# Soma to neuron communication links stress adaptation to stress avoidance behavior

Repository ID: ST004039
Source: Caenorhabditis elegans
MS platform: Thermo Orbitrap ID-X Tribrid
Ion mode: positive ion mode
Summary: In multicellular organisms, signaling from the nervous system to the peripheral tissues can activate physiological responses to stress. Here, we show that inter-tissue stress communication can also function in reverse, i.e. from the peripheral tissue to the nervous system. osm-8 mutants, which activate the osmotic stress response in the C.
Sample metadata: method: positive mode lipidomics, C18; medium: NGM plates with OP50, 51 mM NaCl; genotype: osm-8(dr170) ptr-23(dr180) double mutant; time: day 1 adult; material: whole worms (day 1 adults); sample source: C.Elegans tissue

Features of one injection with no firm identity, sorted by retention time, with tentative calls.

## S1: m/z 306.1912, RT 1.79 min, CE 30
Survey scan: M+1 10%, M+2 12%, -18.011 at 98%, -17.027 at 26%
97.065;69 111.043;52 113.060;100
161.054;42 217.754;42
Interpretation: The ion is C14H28NO6+. This scan alone may not settle the call. (p = 0.92).
Peak assignments: 113.060 C6H9O2+ | 111.043 C6H7O2+ | 97.065 C6H9O+
Ranked candidates for C14H24O6 [M+NH4]+: triethyl pentane-1,3,5-tricarboxylate, CCOC(=O)CCC(CCC(=O)OCC)C(=O)OCC 0.08 | triethyl 1,2-dimethylpropane-1,1,3-tricarboxylate, CCOC(=O)CC(C)C(C)(C(=O)OCC)C(=O)OCC 0.03 | not listed 0.89

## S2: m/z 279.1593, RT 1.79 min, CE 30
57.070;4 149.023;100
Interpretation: Tentatively Dibutyl phthalate, CCCCOC(=O)c1ccccc1C(=O)OCCCC or a related isomer (C16H22O4, [M+H]+). (p = 0.56) The spectrum may be mixed.
Peak assignments: 149.023 C8H5O3+ | 57.070 C4H9+
Ranked candidates for C16H22O4 [M+H]+: Dibutyl phthalate, CCCCOC(=O)c1ccccc1C(=O)OCCCC 0.56 | Diisobutyl phthalate, CC(C)COC(=O)c1ccccc1C(=O)OCC(C)C 0.11 | Octyl hydrogen phthalate, CCCCCCCCOC(=O)c1ccccc1C(=O)O 0.05 | not listed 0.28

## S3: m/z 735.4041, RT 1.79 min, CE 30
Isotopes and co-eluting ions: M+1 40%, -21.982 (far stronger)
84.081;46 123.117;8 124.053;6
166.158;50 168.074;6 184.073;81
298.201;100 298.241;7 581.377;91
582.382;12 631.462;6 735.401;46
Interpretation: Small ions: 166.158 C11H20N+, 123.117 C9H15+, 84.081 C5H10N+.

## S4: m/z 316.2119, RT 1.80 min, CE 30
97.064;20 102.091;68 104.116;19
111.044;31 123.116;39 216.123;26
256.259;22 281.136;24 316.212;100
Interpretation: Best ion formula, uncertain: C16H30NO5+. (p = 0.65) The spectrum may be mixed.
Peak assignments: 316.212 C16H30NO5+ (precursor) | 216.123 C10H18NO4+ | 123.116 C9H15+ | 111.044 C6H7O2+ | 102.091 C5H12NO+ | 97.064 C6H9O+
Ranked candidates for C16H29NO5 [M+H]+: COC(=O)CCC(=O)OCCN1C(C)(C)CC(O)CC1(C)C 0.43 | not listed 0.57

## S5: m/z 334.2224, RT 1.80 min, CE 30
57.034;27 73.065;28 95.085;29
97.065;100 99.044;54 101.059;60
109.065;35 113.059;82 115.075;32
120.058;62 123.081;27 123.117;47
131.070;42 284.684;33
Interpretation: Best ion formula, uncertain: C16H32NO6+. (p = 0.73) The spectrum may be mixed.
Peak assignments: 131.070 C6H11O3+ | 123.117 C9H15+ | 123.081 C8H11O+ | 120.058 C8H8O+• | 115.075 C6H11O2+ | 113.059 C6H9O2+ | 109.065 C7H9O+ | 101.059 C5H9O2+ | 99.044 C5H7O2+ | 97.065 C6H9O+ | 95.085 C7H11+ | 73.065 C4H9O+ | 57.034 C3H5O+

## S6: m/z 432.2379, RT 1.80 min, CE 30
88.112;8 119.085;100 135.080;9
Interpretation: The ion is C24H34NO6+. This scan alone may not settle the call. (p = 0.93) The spectrum may be mixed.
Peak assignments: 135.080 C9H11O+ | 119.085 C9H11+ | 88.112 C5H14N+

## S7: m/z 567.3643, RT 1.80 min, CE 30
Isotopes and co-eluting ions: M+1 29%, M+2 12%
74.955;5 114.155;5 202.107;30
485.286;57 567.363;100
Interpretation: Best ion formula, uncertain: C30H51N2O8+. This scan alone may not settle the call. (p = 0.73).
Peak assignments: 567.363 C30H51N2O8+ (precursor) | 485.286 C24H41N2O8+ | 202.107 C9H16NO4+

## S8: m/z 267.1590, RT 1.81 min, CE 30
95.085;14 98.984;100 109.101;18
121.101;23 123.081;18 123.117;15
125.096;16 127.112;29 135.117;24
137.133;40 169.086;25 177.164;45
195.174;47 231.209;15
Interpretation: The ion is C15H23O4+. (p = 0.99) The spectrum may be mixed.
Peak assignments: 195.174 C13H23O+ | 177.164 C13H21+ | 169.086 C9H13O3+ | 137.133 C10H17+ | 135.117 C10H15+ | 127.112 C8H15O+ | 125.096 C8H13O+ | 123.117 C9H15+ | 123.081 C8H11O+ | 121.101 C9H13+ | 109.101 C8H13+ | 95.085 C7H11+

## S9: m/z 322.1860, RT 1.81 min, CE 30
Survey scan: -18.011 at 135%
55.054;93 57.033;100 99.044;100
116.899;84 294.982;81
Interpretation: Best ion formula, uncertain: C14H28NO7+. This ion alone may not settle the call. (p = 0.80).
Peak assignments: 99.044 C5H7O2+ | 57.033 C3H5O+ | 55.054 C4H7+

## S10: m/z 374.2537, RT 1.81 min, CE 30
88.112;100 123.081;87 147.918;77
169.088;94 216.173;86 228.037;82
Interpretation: Best ion formula, uncertain: C19H36NO6+. This scan alone may not settle the call. (p = 0.87) The spectrum may be mixed.
Peak assignments: 169.088 C12H11N+• | 123.081 C8H11O+ | 88.112 C5H14N+

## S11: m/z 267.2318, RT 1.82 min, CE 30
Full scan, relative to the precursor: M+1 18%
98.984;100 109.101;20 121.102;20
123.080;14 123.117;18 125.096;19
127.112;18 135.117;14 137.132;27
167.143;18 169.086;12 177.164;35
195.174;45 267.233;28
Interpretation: The ion is C17H31O2+. (p = 1.00).
Peak assignments: 267.233 C17H31O2+ (precursor) | 195.174 C13H23O+ | 177.164 C13H21+ | 167.143 C11H19O+ | 137.132 C10H17+ | 135.117 C10H15+ | 127.112 C8H15O+ | 125.096 C8H13O+ | 123.117 C9H15+ | 123.080 C8H11O+ | 121.102 C9H13+ | 109.101 C8H13+

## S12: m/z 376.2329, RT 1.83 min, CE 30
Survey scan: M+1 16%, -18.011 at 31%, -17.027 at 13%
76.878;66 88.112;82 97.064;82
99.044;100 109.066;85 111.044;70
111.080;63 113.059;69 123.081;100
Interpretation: Best ion formula, uncertain: C18H34NO7+. This scan alone may not settle the call. (p = 0.86).
Peak assignments: 123.081 C8H11O+ | 113.059 C6H9O2+ | 111.080 C7H11O+ | 111.044 C6H7O2+ | 99.044 C5H7O2+ | 97.064 C6H9O+

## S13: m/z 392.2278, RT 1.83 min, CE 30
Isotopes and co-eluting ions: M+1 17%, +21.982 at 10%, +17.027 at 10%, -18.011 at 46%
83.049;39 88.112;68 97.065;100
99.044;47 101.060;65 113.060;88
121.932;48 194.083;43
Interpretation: Best ion formula, uncertain: C18H34NO8+. This scan alone may not settle the call. (p = 0.76).
Peak assignments: 113.060 C6H9O2+ | 101.060 C5H9O2+ | 99.044 C5H7O2+ | 97.065 C6H9O+ | 88.112 C5H14N+ | 83.049 C5H7O+

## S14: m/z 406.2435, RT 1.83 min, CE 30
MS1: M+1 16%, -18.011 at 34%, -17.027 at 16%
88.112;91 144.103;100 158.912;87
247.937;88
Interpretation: Best ion formula, uncertain: C19H36NO8+. This scan alone may not settle the call.

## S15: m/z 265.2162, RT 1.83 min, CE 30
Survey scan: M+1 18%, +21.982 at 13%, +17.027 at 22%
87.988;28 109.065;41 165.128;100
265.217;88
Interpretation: Best ion formula, uncertain: C17H29O2+. (p = 0.76).
Peak assignments: 265.217 C17H29O2+ (precursor) | 165.128 C11H17O+ | 109.065 C7H9O+
